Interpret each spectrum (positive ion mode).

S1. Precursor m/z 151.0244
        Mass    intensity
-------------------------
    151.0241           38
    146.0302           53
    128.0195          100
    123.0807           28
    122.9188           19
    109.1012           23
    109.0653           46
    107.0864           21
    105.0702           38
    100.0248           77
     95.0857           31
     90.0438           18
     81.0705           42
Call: No confident match or formula. Eluted at 3.8 min.

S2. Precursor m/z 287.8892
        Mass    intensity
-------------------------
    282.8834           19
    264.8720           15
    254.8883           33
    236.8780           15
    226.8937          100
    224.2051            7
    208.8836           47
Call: Likely inorganic or metal-containing ion. Eluted at 3.8 min.

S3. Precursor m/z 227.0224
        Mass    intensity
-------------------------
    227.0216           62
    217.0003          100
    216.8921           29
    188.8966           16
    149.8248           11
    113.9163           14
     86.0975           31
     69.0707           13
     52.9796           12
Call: Likely inorganic or metal-containing ion. A better scan would help confirm this. Eluted at 3.8 min.

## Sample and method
Mass spectrometer: Q Exactive HF
Run type: pooled QC
Project: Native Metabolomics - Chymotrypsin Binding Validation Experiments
